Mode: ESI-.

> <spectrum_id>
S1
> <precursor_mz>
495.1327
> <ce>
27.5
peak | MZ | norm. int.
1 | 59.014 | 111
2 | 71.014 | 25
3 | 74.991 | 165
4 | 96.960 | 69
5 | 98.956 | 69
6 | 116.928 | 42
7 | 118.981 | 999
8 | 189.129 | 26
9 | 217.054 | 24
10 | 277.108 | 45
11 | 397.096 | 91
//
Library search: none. Formula candidates: C23H27O10S- (score 0.36, explains 84%). Fragments with one fitting formula: 59.014 C2H3O2-.

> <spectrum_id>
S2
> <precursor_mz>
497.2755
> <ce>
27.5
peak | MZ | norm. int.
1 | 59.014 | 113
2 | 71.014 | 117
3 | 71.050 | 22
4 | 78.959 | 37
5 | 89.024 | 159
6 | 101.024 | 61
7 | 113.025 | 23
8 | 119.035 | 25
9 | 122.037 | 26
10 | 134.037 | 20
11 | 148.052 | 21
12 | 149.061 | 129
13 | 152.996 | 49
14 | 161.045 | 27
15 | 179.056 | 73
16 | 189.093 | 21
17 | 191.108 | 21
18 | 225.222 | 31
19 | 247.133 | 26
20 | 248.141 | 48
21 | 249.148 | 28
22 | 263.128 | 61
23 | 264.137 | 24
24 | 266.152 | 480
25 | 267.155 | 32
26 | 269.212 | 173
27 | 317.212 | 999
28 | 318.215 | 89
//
Likely formula C26H42O9 ([M-H]-, ion C26H41O9-).

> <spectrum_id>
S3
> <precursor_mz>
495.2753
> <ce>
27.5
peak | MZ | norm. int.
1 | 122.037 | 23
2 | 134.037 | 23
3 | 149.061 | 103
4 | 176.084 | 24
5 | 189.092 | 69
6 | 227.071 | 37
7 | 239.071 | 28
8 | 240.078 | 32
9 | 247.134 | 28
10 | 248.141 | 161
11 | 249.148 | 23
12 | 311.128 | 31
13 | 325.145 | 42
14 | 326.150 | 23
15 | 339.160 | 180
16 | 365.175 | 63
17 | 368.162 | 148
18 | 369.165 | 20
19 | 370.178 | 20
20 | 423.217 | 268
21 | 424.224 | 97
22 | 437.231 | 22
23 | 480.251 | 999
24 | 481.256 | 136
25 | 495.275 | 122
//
Likely formula C30H40O6 ([M-H]-, ion C30H39O6-).

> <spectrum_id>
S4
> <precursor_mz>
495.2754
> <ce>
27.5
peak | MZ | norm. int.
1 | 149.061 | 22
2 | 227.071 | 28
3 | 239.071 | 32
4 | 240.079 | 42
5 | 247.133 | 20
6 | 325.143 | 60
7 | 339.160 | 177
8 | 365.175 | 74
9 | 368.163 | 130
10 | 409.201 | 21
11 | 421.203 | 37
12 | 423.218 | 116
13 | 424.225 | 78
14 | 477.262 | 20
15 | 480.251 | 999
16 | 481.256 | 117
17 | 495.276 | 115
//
Likely formula C30H40O6 ([M-H]-, ion C30H39O6-).

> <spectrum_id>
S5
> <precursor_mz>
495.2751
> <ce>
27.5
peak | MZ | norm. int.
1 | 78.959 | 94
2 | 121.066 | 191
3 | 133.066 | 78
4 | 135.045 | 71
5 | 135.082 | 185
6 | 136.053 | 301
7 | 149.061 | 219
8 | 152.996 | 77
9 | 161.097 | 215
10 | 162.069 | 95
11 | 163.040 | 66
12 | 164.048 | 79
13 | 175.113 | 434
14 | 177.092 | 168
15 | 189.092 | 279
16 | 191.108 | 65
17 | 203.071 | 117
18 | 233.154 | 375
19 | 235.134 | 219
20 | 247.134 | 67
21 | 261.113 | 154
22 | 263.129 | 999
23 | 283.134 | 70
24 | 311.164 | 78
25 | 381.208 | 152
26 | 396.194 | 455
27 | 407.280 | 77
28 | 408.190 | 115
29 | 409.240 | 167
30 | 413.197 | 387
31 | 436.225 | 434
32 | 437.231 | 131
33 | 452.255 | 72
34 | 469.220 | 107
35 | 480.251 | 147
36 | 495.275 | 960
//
The ion is C30H39O6-.

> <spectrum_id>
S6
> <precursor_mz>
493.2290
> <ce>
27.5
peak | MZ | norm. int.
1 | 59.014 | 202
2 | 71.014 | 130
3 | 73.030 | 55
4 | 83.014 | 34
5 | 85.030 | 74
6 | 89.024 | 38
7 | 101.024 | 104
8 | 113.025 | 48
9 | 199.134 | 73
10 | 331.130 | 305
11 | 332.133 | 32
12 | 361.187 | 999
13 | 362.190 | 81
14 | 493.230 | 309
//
Likely formula C22H38O12 ([M-H]-, ion C22H37O12-).

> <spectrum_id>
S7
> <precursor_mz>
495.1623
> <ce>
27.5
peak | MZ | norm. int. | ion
1 | 59.014 | 131 | C2H3O2-
2 | 71.014 | 72 | C3H3O2-
3 | 89.024 | 61 | C3H5O3-
4 | 101.024 | 45 | C4H5O3-
5 | 108.046 | 109 | C6H6NO-
6 | 113.025 | 26 | 
7 | 119.035 | 29 | 
8 | 136.077 | 162 | C8H10NO-
9 | 147.033 | 24 | 
10 | 162.056 | 59 | C9H8NO2-
11 | 213.067 | 24 | 
12 | 242.070 | 20 | 
13 | 243.114 | 20 | 
14 | 253.098 | 45 | 
15 | 256.085 | 20 | 
16 | 271.109 | 999 | C15H15N2O3-
17 | 272.112 | 81 | 
18 | 495.160 | 54 | C22H27N2O11- (precursor)
//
Likely formula C22H28N2O11 ([M-H]-, ion C22H27N2O11-). (p = 0.81).

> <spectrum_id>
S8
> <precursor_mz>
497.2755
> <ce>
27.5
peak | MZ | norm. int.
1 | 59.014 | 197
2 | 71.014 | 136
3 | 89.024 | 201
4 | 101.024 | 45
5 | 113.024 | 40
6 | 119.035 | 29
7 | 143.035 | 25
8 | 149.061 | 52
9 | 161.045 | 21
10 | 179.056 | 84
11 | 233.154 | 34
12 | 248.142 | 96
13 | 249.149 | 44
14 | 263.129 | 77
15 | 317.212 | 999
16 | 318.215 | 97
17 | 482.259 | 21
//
Likely formula C26H42O9 ([M-H]-, ion C26H41O9-).

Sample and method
Species named by the depositors: Helianthus annuus
Acquired on: Q Exactive
Title: Reference metabolome of Helianthus annuus, several tissues, redundant spectra removed
